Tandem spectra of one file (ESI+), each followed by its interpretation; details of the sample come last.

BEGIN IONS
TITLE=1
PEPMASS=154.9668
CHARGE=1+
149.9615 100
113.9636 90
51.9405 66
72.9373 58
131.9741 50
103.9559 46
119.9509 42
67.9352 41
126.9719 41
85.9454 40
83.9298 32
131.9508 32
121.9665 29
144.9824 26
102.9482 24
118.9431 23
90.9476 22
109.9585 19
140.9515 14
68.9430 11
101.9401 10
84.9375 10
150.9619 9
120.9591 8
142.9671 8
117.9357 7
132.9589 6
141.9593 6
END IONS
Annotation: Likely inorganic or metal-containing ion. Elutes at 0.2 min.

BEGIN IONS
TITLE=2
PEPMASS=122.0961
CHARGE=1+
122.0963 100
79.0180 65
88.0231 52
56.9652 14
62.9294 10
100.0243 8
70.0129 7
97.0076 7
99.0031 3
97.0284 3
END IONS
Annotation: Tentative composition C8H12N+. This spectrum alone may not be enough to confirm it. Elutes at 0.3 min.

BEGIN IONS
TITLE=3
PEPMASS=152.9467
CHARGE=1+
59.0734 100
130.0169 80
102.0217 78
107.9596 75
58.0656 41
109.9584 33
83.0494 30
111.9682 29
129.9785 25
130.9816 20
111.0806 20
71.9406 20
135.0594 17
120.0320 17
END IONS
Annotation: No confident formula. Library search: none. Elutes at 0.3 min.

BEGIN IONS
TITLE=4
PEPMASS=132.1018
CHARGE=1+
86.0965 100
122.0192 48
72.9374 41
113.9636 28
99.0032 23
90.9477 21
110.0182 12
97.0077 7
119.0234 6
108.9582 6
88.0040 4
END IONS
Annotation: Tentatively Leucine, CC(C)CC(N)C(=O)O or a related isomer (C6H13NO2, [M+H]+). Much of the strong signal is not assigned to this ion. Elutes at 0.4 min.

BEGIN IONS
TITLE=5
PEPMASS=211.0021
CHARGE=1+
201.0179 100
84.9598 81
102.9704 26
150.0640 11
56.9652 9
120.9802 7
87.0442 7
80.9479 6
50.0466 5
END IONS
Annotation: Likely inorganic or metal-containing ion. Elutes at 0.4 min.

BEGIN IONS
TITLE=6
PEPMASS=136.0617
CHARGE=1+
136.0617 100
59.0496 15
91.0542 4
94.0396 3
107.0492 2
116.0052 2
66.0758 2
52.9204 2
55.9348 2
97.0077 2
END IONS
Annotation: Tentative composition C5H6N5+. Elutes at 0.7 min.

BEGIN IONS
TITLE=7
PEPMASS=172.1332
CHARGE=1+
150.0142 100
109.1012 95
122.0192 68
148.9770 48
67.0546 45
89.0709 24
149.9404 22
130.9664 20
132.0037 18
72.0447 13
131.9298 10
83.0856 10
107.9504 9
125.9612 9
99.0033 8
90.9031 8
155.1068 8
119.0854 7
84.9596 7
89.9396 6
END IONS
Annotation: Tentative composition C9H18NO2+. This spectrum alone may not be enough to confirm it. Much of the strong signal is not assigned to this ion. Elutes at 3.6 min.

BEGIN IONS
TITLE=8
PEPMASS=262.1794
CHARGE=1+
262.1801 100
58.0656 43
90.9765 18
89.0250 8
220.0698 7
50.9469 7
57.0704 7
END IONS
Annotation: Tentative composition C16H24NO2+. Elutes at 4.4 min.
Structure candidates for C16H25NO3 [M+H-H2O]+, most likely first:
Axomadol, COc1cccc(C2(O)CC(O)CCC2CN(C)C)c1 (0.10)
something else (0.90)
Annotated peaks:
262.1801 C16H24NO2+ precursor
58.0656 C3H8N+
57.0704 C4H9+

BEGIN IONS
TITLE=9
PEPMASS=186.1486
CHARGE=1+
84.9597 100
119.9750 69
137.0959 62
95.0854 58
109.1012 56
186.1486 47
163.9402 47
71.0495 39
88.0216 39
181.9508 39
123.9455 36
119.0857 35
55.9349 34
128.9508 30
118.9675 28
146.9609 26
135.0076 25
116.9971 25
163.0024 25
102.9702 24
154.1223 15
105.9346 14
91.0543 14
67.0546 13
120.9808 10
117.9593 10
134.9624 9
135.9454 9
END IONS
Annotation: Tentative composition C10H20NO2+. This spectrum alone may not be enough to confirm it. Much of the strong signal is not assigned to this ion. Elutes at 4.6 min.

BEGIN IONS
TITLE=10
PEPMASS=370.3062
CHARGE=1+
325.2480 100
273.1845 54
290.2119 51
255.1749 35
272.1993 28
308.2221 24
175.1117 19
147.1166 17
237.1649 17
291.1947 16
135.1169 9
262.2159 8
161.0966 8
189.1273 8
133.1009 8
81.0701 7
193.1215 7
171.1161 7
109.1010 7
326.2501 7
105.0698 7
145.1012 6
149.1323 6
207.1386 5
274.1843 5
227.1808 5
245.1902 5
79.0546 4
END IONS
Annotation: Mass differences fit C2H7N to 325.2480. No confident formula. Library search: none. Elutes at 5.2 min.

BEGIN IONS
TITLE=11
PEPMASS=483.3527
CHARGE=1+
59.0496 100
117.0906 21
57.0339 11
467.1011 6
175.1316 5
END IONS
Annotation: [M+H]+ of C24H50O9, probably PPG (8), CC(O)COC(C)COC(C)COC(C)COC(C)COC(C)COC(C)COC(C)CO. Likely class: Organooxygen compounds. Elutes at 5.6 min.
Structure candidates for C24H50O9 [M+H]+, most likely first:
PPG (8), CC(O)COC(C)COC(C)COC(C)COC(C)COC(C)COC(C)COC(C)CO (0.87)
something else (0.13)
Annotated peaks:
117.0906 C6H13O2+
59.0496 C3H7O+
57.0339 C3H5O+

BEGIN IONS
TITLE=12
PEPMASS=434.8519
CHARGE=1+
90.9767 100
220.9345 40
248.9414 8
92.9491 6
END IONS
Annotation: Likely inorganic or metal-containing ion. Elutes at 6.6 min.

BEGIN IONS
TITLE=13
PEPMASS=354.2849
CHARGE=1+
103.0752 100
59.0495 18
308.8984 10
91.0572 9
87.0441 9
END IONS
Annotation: Ion C17H40NO6+, likely [M+NH4]+ of C17H36O6; structure open. Likely class: Organooxygen compounds. Elutes at 6.7 min.
Structure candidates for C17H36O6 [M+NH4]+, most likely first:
CCCCOCCOCCOCOCCOCCOCCCC (0.21)
CCCCCCOCCOCCOCCOCCOCCOC (0.07)
something else (0.72)
Annotated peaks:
103.0752 C5H11O2+
87.0441 C4H7O2+
59.0495 C3H7O+

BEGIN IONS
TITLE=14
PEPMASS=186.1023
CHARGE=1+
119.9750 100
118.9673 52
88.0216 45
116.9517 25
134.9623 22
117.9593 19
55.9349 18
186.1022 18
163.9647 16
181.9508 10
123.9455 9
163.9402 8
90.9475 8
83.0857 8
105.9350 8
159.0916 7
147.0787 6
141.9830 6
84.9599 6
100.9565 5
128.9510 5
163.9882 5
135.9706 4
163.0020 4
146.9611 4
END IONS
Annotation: No confident formula. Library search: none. Elutes at 7.3 min.

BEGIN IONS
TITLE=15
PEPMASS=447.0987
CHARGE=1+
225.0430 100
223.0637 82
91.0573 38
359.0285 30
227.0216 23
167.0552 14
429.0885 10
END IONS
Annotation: Likely siloxane background ion. Elutes at 7.4 min.

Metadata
MS platform: Q Exactive
Study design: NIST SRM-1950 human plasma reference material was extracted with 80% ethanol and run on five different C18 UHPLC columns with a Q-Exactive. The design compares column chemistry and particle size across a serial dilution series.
This injection: run type: pooled QC; method: Kinetex 2.6 um C18
Data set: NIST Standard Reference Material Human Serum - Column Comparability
